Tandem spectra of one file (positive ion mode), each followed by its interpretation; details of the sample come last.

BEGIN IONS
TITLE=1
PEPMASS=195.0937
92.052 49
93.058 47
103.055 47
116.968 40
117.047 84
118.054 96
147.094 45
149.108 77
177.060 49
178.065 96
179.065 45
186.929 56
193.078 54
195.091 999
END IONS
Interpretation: Best ion formula, uncertain: C13H11N2+. tR 970 s.

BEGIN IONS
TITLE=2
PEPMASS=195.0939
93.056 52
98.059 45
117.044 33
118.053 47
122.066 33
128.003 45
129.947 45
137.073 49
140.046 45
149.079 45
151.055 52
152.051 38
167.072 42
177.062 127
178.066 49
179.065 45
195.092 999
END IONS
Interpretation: Best ion formula, uncertain: C13H11N2+. tR 978 s.

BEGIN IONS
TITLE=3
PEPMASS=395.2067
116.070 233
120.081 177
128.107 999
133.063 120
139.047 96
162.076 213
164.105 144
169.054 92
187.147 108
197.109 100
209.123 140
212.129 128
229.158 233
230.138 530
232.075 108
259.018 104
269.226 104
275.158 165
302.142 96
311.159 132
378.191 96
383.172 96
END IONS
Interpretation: Small ions: 120.081 C8H10N+, 116.070 C5H10NO2+. Often a marker: 120.081 (phenylalanine immonium); isomers are possible. Formula: undetermined. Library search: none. tR 945 s.

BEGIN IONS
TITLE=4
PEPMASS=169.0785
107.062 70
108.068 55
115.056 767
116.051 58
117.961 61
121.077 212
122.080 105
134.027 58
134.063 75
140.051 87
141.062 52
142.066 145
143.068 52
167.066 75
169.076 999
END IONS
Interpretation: Ion C11H9N2+, likely [M+H]+ of C11H8N2; structure open. Confidence 0.89. tR 999 s.
Peaks: 169.076 = C11H9N2+ (precursor); 142.066 = C10H8N+ loss of HCN; 140.051 = C10H6N+ loss of CH3N; 116.051 = C8H6N+ loss of C3H3N; 115.056 = C9H7+ loss of C2H2N2

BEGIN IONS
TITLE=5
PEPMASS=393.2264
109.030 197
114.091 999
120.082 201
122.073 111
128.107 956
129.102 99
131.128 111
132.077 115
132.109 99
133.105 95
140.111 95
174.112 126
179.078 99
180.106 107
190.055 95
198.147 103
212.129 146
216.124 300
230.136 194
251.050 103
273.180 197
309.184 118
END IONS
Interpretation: Small ions: 131.128 C5H15N4+, 120.082 C8H10N+. Often a marker: 120.082 (phenylalanine immonium); isomers are possible. Formula: undetermined. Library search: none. tR 1064 s.

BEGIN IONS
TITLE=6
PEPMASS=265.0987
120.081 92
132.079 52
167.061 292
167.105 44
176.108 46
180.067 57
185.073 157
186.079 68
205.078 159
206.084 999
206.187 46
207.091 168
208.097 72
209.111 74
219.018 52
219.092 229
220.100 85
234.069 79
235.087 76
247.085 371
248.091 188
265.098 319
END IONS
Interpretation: [M+H]+ of C16H12N2O2, probably Perlolyrine, OCc1ccc(-c2nccc3c2[nH]c2ccccc23)o1. Confidence 0.71. tR 1096 s.
Possible structures for C16H12N2O2 [M+H]+ (probability): 71% Perlolyrine, OCc1ccc(-c2nccc3c2[nH]c2ccccc23)o1; 29% other
Peaks: 265.098 = C16H13N2O2+ (precursor); 247.085 = C16H11N2O+ loss of H2O; 235.087 = C15H11N2O+ loss of CH2O; 219.092 = C15H11N2+ loss of CH2O2; 207.091 = C14H11N2+ loss of C2H2O2; 205.078 = C14H9N2+ loss of C2H4O2; 185.073 = C11H9N2O+ loss of C5H4O; 167.061 = C11H7N2+ loss of C5H6O2

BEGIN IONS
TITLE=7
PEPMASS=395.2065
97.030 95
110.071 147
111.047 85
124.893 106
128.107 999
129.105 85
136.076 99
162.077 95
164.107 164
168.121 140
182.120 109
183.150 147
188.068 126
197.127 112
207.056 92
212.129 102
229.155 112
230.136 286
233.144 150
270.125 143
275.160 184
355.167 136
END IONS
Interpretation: Small ions: 97.030 C5H5O2+. Formula: undetermined. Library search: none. tR 948 s.

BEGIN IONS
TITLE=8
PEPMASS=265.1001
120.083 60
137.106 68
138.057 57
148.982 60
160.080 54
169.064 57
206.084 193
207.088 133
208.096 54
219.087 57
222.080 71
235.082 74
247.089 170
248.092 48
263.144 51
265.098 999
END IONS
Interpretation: Best ion formula, uncertain: C16H13N2O2+. tR 1094 s.

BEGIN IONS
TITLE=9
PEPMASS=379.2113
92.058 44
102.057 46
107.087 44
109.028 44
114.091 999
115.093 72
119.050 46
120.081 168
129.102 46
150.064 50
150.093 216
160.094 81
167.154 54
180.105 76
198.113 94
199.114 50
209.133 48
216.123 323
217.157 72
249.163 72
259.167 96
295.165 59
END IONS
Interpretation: Best ion formula, uncertain: C16H31N2O8+. A better scan would help confirm this. Confidence 0.65. tR 1001 s.
Peaks: 295.165 = C15H23N2O4+ loss of CH8O4; 259.167 = C12H23N2O4+ loss of C4H8O4; 249.163 = C14H21N2O2+ loss of C2H10O6; 217.157 = C15H21O+ loss of CH10N2O7; 216.123 = C10H18NO4+ loss of C6H13NO4; 199.114 = C14H15O+ loss of C2H16N2O7; 198.113 = C10H16NO3+ loss of C6H15NO5; 167.154 = C10H19N2+; 150.093 = C9H12NO+; 129.102 = C6H13N2O+; 120.081 = C8H10N+; 119.050 = C8H7O+; 114.091 = C6H12NO+; 109.028 = C6H5O2+; 107.087 = C8H11+; 102.057 = C4H8NO2+

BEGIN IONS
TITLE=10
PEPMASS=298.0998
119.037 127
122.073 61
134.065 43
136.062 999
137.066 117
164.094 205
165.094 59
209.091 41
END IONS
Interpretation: Ion C11H16N5O3S+, likely [M+H]+ of C11H15N5O3S; structure open. Confidence 0.72. tR 899 s.
Peaks: 164.094 = C7H10N5+ loss of C4H6O3S; 136.062 = C5H6N5+ loss of C6H10O3S

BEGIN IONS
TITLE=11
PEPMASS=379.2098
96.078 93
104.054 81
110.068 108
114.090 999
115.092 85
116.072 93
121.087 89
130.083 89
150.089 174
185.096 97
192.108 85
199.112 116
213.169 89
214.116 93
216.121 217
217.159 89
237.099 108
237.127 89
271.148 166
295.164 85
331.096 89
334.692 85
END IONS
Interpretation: Best ion formula, uncertain: C16H31N2O8+. A better scan would help confirm this. Confidence 0.69. tR 989 s.
Peaks: 295.164 = C15H23N2O4+ loss of CH8O4; 271.148 = C9H23N2O7+ loss of C7H8O; 237.099 = C9H17O7+ loss of C7H14N2O; 217.159 = C15H21O+ loss of CH10N2O7; 199.112 = C14H15O+ loss of C2H16N2O7; 185.096 = C13H13O+ loss of C3H18N2O7; 121.087 = C5H13O3+; 116.072 = C5H10NO2+; 114.090 = C6H12NO+

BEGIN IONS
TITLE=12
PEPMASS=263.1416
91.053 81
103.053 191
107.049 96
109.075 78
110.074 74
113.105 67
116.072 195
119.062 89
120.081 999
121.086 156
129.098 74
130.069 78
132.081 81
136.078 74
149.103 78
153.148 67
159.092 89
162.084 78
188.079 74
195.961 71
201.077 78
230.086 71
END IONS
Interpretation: Ion C14H19N2O3+, likely [M+H]+ of C14H18N2O3; structure open. A better scan would help confirm this. Confidence 0.79. tR 941 s.
Peaks: 159.092 = C10H11N2+ loss of C4H8O3; 132.081 = C9H10N+ loss of C5H9NO3; 120.081 = C8H10N+ loss of C6H9NO3; 116.072 = C5H10NO2+ loss of C9H9NO; 109.075 = C6H9N2+ loss of C8H10O3; 107.049 = C7H7O+ loss of C7H12N2O2; 103.053 = C8H7+ loss of C6H12N2O3; 91.053 = C7H7+ loss of C7H12N2O3

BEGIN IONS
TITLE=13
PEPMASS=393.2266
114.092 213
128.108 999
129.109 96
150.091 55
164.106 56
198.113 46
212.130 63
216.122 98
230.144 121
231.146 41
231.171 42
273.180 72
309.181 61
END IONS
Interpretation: Best ion formula, uncertain: C17H33N2O8+. Class: Carboxylic acids and derivatives. Confidence 0.69. tR 1077 s.
Peaks: 309.181 = C16H25N2O4+ loss of CH8O4; 273.180 = C13H25N2O4+ loss of C4H8O4; 231.171 = C11H23N2O3+ loss of C6H10O5; 216.122 = C10H18NO4+ loss of C7H15NO4; 212.130 = C11H18NO3+ loss of C6H15NO5; 198.113 = C10H16NO3+ loss of C7H17NO5; 164.106 = C10H14NO+; 150.091 = C9H12NO+; 128.108 = C7H14NO+; 114.092 = C6H12NO+

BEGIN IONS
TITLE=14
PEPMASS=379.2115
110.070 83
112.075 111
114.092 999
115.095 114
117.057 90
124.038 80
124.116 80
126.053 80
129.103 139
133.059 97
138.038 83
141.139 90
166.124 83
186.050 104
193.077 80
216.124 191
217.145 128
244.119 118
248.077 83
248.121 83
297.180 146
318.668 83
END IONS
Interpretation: Best ion formula, uncertain: C16H31N2O8+. A better scan would help confirm this. Confidence 0.63. tR 997 s.
Peaks: 297.180 = C15H25N2O4+ loss of CH6O4; 248.077 = C9H14NO7+ loss of C7H17NO; 244.119 = C11H18NO5+ loss of C5H13NO3; 217.145 = C11H21O4+ loss of C5H10N2O4; 216.124 = C10H18NO4+ loss of C6H13NO4; 193.077 = C13H9N2+ loss of C3H22O8; 166.124 = C10H16NO+; 141.139 = C8H17N2+; 129.103 = C6H13N2O+; 124.038 = C6H6NO2+; 114.092 = C6H12NO+; 112.075 = C6H10NO+

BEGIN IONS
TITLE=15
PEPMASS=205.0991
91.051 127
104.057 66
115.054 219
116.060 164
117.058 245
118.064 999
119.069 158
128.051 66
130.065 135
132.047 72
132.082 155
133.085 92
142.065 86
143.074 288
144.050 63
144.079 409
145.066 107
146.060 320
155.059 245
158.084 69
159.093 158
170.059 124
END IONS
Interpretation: [M+H]+ of C11H12N2O2; best candidate, uncertain: Tryptophan, NC(Cc1c[nH]c2ccccc12)C(=O)O. Class: Indoles and derivatives. Confidence 0.69. tR 919 s.
Possible structures for C11H12N2O2 [M+H]+ (probability): 69% Tryptophan, NC(Cc1c[nH]c2ccccc12)C(=O)O; 31% other
Peaks: 170.059 = C11H8NO+ loss of H2O + NH3; 159.093 = C10H11N2+ loss of CH2O2; 155.059 = C10H7N2+ loss of CH6O2; 146.060 = C9H8NO+ loss of C2H5NO; 145.066 = C10H9O+ loss of CH4N2O; 142.065 = C10H8N+ loss of CH5NO2; 132.082 = C9H10N+ loss of C2H3NO2; 130.065 = C9H8N+ loss of C2H5NO2; 128.051 = C9H6N+ loss of C2H7NO2; 118.064 = C8H8N+ loss of C3H5NO2; 115.054 = C9H7+ loss of C2H6N2O2; 91.051 = C2H7N2O2+ loss of C9H6

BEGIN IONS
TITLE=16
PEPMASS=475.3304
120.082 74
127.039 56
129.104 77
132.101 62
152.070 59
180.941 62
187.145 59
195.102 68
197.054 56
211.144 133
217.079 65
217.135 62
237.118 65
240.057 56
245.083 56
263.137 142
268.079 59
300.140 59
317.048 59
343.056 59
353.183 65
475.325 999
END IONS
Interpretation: Best ion formula, uncertain: C24H44N4NaO4+. Another ion of the same compound would help confirm this. Confidence 0.52. tR 1083 s.
Peaks: 475.325 = C24H44N4NaO4+ (precursor); 263.137 = C12H20N2NaO3+; 217.135 = C13H17N2O+; 197.054 = C6H10N2NaO4+; 195.102 = C11H15O3+; 132.101 = C6H14NO2+; 129.104 = C6H13N2O+; 127.039 = C6H7O3+; 120.082 = C8H10N+

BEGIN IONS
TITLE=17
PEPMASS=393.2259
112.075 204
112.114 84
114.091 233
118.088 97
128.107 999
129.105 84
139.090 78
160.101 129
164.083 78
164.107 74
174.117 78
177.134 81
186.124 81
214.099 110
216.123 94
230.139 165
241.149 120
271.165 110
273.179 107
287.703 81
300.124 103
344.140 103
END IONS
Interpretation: Small ions: 112.114 C7H14N+. Formula: undetermined. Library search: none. tR 1055 s.

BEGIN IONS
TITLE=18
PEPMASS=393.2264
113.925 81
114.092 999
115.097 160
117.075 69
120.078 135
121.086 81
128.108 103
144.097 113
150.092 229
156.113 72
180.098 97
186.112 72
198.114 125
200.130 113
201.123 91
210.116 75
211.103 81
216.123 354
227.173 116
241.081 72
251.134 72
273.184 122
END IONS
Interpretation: Small ions: 121.086 C5H13O3+. Formula: undetermined. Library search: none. tR 1086 s.

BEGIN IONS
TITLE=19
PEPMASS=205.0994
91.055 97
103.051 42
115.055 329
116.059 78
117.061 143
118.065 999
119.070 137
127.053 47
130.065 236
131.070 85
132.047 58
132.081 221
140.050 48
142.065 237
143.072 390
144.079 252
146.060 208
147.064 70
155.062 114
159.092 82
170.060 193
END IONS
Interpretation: [M+H]+ of C11H12N2O2; best candidate, uncertain: Tryptophan, NC(Cc1c[nH]c2ccccc12)C(=O)O. Confidence 0.51. tR 934 s.
Possible structures for C11H12N2O2 [M+H]+ (probability): 51% Tryptophan, NC(Cc1c[nH]c2ccccc12)C(=O)O; 49% other
Peaks: 170.060 = C11H8NO+ loss of H2O + NH3; 159.092 = C10H11N2+ loss of CH2O2; 155.062 = C10H7N2+ loss of CH6O2; 146.060 = C9H8NO+ loss of C2H5NO; 142.065 = C10H8N+ loss of CH5NO2; 140.050 = C10H6N+ loss of CH7NO2; 132.081 = C9H10N+ loss of C2H3NO2; 130.065 = C9H8N+ loss of C2H5NO2; 118.065 = C8H8N+ loss of C3H5NO2; 115.055 = C9H7+ loss of C2H6N2O2; 103.051 = C3H7N2O2+ loss of C8H6; 91.055 = C7H7+ loss of C4H6N2O2

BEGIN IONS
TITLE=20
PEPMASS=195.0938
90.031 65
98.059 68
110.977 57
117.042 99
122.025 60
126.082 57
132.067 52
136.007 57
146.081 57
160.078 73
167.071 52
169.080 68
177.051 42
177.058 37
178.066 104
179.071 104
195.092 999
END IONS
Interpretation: Composition C13H11N2+; not identified further. A better scan would help confirm this. tR 977 s.

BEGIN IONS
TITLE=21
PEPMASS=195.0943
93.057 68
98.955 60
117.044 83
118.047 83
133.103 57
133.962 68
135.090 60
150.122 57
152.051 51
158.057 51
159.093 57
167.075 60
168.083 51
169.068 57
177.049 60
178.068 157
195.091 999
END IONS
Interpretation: Best ion formula, uncertain: C13H11N2+. A better scan would help confirm this. tR 968 s.

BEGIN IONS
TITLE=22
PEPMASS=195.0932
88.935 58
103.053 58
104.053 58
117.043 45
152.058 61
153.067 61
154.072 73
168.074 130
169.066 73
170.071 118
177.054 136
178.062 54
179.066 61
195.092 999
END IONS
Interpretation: Best ion formula, uncertain: C13H11N2+. tR 981 s.

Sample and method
Organism: Pseudomonas aeruginosa
Mass spectrometer: maXis
Study design: Pseudomonas aeruginosa PAO1 and a phzF2 transposon mutant were profiled by LC-MS/MS to see how the insertion changes specialized metabolite production. Mutant cultures were also supplemented with individual compounds (e.g. phenazines, quorum sensing signals) to test rescue, and the design relates to interkingdom interactions.
Preparation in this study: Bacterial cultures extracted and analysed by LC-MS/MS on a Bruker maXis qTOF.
Run details: strain: PAO1 phzF2 transposon mutant; treatment: Pseudomonas quinolone signal; genotype: phzF2 transposon insertion mutant
Data set: Paeruginosa PAO1 - PhzF2 metabolomics
